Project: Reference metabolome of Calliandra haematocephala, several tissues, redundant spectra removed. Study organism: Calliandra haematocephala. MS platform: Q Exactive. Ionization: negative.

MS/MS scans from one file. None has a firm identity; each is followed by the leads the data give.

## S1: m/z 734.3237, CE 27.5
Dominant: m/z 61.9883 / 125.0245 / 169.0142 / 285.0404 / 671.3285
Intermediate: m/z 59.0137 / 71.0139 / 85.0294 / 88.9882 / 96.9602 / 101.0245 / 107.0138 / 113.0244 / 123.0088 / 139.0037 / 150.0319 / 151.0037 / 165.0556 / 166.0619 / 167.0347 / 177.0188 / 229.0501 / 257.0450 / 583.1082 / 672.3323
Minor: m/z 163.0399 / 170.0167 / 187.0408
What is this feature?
Low-mass fragments fit 125.0245 C6H5O3-, 113.0244 C5H5O3-, 101.0245 C4H5O3-, 85.0294 C4H5O2-, 71.0139 C3H3O2-, 59.0137 C2H3O2-.

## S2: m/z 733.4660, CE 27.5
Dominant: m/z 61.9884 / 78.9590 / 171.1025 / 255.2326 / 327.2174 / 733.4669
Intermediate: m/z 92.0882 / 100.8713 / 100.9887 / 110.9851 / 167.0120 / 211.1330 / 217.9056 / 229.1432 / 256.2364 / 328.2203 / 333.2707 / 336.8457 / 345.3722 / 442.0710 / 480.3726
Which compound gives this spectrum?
Best ion formula, uncertain: C38H70O11P-. Likely class: Glycerophospholipids. Confidence 0.85.
Peak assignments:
- 78.9590 = O3P-
- 100.9887 = C3HO4-
- 110.9851 = CH4O4P-
- 167.0120 = C4H8O5P-
- 171.1025 = C9H15O3-
- 255.2326 = C16H31O2-
- 327.2174 = C18H31O5-
- 733.4669 = C38H70O11P- precursor

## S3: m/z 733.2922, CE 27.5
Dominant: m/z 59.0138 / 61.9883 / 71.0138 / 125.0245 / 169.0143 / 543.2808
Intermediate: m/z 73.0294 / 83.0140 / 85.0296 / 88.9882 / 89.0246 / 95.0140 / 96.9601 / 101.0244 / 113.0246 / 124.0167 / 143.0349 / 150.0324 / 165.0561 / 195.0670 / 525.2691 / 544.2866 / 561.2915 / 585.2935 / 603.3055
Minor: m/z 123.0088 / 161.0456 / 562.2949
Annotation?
Best ion formula, uncertain: C33H49O18-. Confidence 0.77.
Peak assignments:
- 59.0138 = C2H3O2-
- 71.0138 = C3H3O2-
- 73.0294 = C3H5O2-
- 83.0140 = C4H3O2-
- 85.0296 = C4H5O2-
- 88.9882 = C2HO4-
- 89.0246 = C3H5O3-
- 95.0140 = C5H3O2-
- 101.0244 = C4H5O3-
- 113.0246 = C5H5O3-
- 125.0245 = C6H5O3-
- 143.0349 = C6H7O4-
- 161.0456 = C6H9O5-
- 165.0561 = C9H9O3-
- 169.0143 = C7H5O5-
- 195.0670 = C10H11O4-
- 543.2808 = C27H43O11- (loss of C6H6O7)
- 561.2915 = C27H45O12- (loss of C6H4O6)
- 585.2935 = C29H45O12- (loss of C4H4O6)

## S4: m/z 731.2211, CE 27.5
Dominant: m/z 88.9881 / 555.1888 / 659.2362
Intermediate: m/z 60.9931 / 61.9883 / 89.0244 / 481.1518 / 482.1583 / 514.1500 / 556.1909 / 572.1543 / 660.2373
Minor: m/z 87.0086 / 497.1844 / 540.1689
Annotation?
Tentative formulas, best first: C36H35N4O13- (96% of fragment height). Neutral losses: C6H8O6 to 555.1888. Low-mass fragments fit 89.0244 C3H5O3-. Commonly read as 89.0244 (lactate), though other structures fit.

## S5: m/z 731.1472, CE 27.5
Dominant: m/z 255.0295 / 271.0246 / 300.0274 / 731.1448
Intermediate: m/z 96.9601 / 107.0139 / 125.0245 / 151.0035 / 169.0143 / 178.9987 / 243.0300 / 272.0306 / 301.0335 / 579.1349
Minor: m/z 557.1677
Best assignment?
Likely formula C33H32O19 ([M-H]-, ion C33H31O19-). Confidence 0.88.
Peak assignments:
- 125.0245 = C6H5O3-
- 169.0143 = C7H5O5-
- 243.0300 = C13H7O5-
- 300.0274 = C15H8O7-•
- 579.1349 = C26H27O15- (loss of C7H4O4)
- 731.1448 = C33H31O19- precursor

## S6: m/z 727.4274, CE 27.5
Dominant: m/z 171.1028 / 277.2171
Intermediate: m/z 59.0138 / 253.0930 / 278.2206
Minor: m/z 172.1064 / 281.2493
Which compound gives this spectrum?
Low-mass fragments fit 171.1028 C9H15O3-, 59.0138 C2H3O2-.

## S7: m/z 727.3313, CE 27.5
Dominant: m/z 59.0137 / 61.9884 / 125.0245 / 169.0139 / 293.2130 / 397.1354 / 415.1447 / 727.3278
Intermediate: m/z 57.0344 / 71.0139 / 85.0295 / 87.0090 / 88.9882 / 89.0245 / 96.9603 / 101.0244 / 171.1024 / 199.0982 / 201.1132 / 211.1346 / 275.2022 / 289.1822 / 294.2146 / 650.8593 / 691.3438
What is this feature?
Best ion formula, uncertain: C33H56ClO15-. Confidence 0.51.
Peak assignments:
- 57.0344 = C3H5O-
- 59.0137 = C2H3O2-
- 71.0139 = C3H3O2-
- 85.0295 = C4H5O2-
- 87.0090 = C3H3O3-
- 88.9882 = C2HO4-
- 89.0245 = C3H5O3-
- 101.0244 = C4H5O3-
- 125.0245 = C6H5O3-
- 169.0139 = C7H5O5-
- 171.1024 = C9H15O3-
- 199.0982 = C10H15O4-
- 201.1132 = C10H17O4-
- 211.1346 = C12H19O3-
- 275.2022 = C18H27O2-
- 289.1822 = C18H25O3-
- 293.2130 = C18H29O3-
- 397.1354 = C15H25O12-
- 727.3278 = C33H56ClO15- precursor

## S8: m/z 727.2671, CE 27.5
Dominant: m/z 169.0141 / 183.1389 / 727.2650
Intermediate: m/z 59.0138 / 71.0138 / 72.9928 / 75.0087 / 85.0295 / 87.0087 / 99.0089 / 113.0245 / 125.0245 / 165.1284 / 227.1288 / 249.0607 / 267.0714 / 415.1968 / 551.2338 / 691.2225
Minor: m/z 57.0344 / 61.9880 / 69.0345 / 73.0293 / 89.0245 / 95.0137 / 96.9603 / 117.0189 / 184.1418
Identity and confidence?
Likely formula C30H48O20 ([M-H]-, ion C30H47O20-). Confidence 0.75.
Peak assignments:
- 57.0344 = C3H5O-
- 59.0138 = C2H3O2-
- 69.0345 = C4H5O-
- 71.0138 = C3H3O2-
- 72.9928 = C2HO3-
- 73.0293 = C3H5O2-
- 75.0087 = C2H3O3-
- 85.0295 = C4H5O2-
- 87.0087 = C3H3O3-
- 89.0245 = C3H5O3-
- 95.0137 = C5H3O2-
- 99.0089 = C4H3O3-
- 113.0245 = C5H5O3-
- 117.0189 = C4H5O4-
- 125.0245 = C6H5O3-
- 165.1284 = C11H17O-
- 169.0141 = C7H5O5-
- 183.1389 = C11H19O2-
- 227.1288 = C12H19O4-
- 415.1968 = C20H31O9-
- 551.2338 = C24H39O14- (loss of C6H8O6)
- 727.2650 = C30H47O20- precursor

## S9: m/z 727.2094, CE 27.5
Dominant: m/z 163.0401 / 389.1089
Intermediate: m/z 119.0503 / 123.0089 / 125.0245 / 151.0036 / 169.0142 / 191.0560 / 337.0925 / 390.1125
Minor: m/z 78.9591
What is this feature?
Best ion formula, uncertain: C32H39O19-. Confidence 0.73.
Peak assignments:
- 119.0503 = C8H7O-
- 125.0245 = C6H5O3-
- 163.0401 = C9H7O3-
- 169.0142 = C7H5O5-
- 191.0560 = C7H11O6-
- 337.0925 = C16H17O8-
- 389.1089 = C16H21O11-

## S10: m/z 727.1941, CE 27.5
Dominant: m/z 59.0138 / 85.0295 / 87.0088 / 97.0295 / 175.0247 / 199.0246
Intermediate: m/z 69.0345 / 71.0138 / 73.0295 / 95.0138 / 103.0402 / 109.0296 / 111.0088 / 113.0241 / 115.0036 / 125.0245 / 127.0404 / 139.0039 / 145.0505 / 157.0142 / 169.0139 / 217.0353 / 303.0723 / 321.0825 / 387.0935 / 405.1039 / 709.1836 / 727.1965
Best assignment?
Likely formula C28H40O22 ([M-H]-, ion C28H39O22-). Confidence 0.75.
Peak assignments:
- 59.0138 = C2H3O2-
- 69.0345 = C4H5O-
- 71.0138 = C3H3O2-
- 73.0295 = C3H5O2-
- 85.0295 = C4H5O2-
- 87.0088 = C3H3O3-
- 95.0138 = C5H3O2-
- 97.0295 = C5H5O2-
- 103.0402 = C4H7O3-
- 109.0296 = C6H5O2-
- 111.0088 = C5H3O3-
- 113.0241 = C5H5O3-
- 115.0036 = C4H3O4-
- 125.0245 = C6H5O3-
- 127.0404 = C6H7O3-
- 145.0505 = C6H9O4-
- 157.0142 = C6H5O5-
- 169.0139 = C7H5O5-
- 175.0247 = C6H7O6-
- 199.0246 = C8H7O6-
- 217.0353 = C8H9O7-
- 303.0723 = C12H15O9-
- 321.0825 = C12H17O10-
- 387.0935 = C16H19O11-
- 405.1039 = C16H21O12-
- 709.1836 = C28H37O21- (loss of H2O)
- 727.1965 = C28H39O22- precursor

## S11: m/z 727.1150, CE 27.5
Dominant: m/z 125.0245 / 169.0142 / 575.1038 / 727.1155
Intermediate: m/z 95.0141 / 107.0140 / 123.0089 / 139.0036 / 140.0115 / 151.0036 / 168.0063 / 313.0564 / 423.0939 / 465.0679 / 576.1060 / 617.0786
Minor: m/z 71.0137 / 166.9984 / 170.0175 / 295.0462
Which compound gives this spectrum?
Tentatively hyemaloside A, O=C(OCC1OC(Oc2ccc(O)cc2)C(OC(=O)c2cc(O)c(O)c(O)c2)C(OC(=O)c2cc(O)c(O)c(O)c2)C1O)c1cc(O)c(O)c(O)c1 or a related isomer (C33H28O19, [M-H]-). Confidence 0.50.
Peak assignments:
- 71.0137 = C3H3O2-
- 95.0141 = C5H3O2-
- 125.0245 = C6H5O3-
- 169.0142 = C7H5O5-
- 295.0462 = C13H11O8-
- 313.0564 = C13H13O9-
- 423.0939 = C19H19O11-
- 465.0679 = C20H17O13-
- 575.1038 = C26H23O15- (loss of C7H4O4)
- 617.0786 = C27H21O17- (loss of C6H6O2)
- 727.1155 = C33H27O19- precursor
Possible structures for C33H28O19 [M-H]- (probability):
- 26% hyemaloside A, O=C(OCC1OC(Oc2ccc(O)cc2)C(OC(=O)c2cc(O)c(O)c(O)c2)C(OC(=O)c2cc(O)c(O)c(O)c2)C1O)c1cc(O)c(O)c(O)c1
- 4% 2,4,6-tri-O-galloylarbutin, O=C(OCC1OC(Oc2ccc(O)cc2)C(OC(=O)c2cc(O)c(O)c(O)c2)C(O)C1OC(=O)c1cc(O)c(O)c(O)c1)c1cc(O)c(O)c(O)c1
- 70% none of these

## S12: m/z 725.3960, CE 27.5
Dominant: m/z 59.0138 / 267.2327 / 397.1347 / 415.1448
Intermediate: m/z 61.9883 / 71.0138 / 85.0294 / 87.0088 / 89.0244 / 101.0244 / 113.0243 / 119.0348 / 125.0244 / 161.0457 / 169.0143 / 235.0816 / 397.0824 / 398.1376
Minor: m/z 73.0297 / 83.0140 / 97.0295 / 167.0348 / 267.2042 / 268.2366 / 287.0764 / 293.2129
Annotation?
Best ion formula, uncertain: C34H61O16-. Confidence 0.73.
Peak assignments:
- 59.0138 = C2H3O2-
- 71.0138 = C3H3O2-
- 73.0297 = C3H5O2-
- 83.0140 = C4H3O2-
- 85.0294 = C4H5O2-
- 87.0088 = C3H3O3-
- 89.0244 = C3H5O3-
- 97.0295 = C5H5O2-
- 101.0244 = C4H5O3-
- 113.0243 = C5H5O3-
- 119.0348 = C4H7O4-
- 125.0244 = C6H5O3-
- 161.0457 = C6H9O5-
- 167.0348 = C8H7O4-
- 169.0143 = C7H5O5-
- 267.2327 = C17H31O2-
- 293.2129 = C18H29O3-
- 397.1347 = C15H25O12-

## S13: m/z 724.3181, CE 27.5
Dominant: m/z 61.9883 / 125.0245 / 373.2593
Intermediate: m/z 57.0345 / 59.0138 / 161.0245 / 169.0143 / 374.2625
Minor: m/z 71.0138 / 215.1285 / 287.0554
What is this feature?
Low-mass fragments fit 125.0245 C6H5O3-, 59.0138 C2H3O2-, 57.0345 C3H5O-.

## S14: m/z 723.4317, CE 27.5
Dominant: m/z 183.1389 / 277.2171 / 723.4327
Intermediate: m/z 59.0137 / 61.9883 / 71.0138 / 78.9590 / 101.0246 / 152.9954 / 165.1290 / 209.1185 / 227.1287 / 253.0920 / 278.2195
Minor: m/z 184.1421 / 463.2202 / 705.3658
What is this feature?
Best ion formula, uncertain: C39H63O12-. Confidence 0.50.
Peak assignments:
- 59.0137 = C2H3O2-
- 71.0138 = C3H3O2-
- 101.0246 = C4H5O3-
- 165.1290 = C11H17O-
- 183.1389 = C11H19O2-
- 209.1185 = C12H17O3-
- 227.1287 = C12H19O4-
- 277.2171 = C18H29O2-
- 463.2202 = C21H35O11-
- 723.4327 = C39H63O12- precursor

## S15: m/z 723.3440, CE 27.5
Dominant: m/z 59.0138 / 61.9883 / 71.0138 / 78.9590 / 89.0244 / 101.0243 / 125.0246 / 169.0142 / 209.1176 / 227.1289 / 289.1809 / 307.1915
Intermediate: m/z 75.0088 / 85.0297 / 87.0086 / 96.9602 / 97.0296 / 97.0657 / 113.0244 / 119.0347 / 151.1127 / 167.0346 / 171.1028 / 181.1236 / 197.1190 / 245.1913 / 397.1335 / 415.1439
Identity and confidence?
Best ion formula, uncertain: C33H55O17-. Confidence 0.81.
Peak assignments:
- 59.0138 = C2H3O2-
- 71.0138 = C3H3O2-
- 75.0088 = C2H3O3-
- 85.0297 = C4H5O2-
- 87.0086 = C3H3O3-
- 89.0244 = C3H5O3-
- 97.0296 = C5H5O2-
- 97.0657 = C6H9O-
- 101.0243 = C4H5O3-
- 113.0244 = C5H5O3-
- 119.0347 = C4H7O4-
- 125.0246 = C6H5O3-
- 151.1127 = C10H15O-
- 167.0346 = C8H7O4-
- 169.0142 = C7H5O5-
- 171.1028 = C9H15O3-
- 181.1236 = C11H17O2-
- 197.1190 = C11H17O3-
- 209.1176 = C12H17O3-
- 227.1289 = C12H19O4-
- 245.1913 = C17H25O-
- 289.1809 = C18H25O3-
- 307.1915 = C18H27O4-
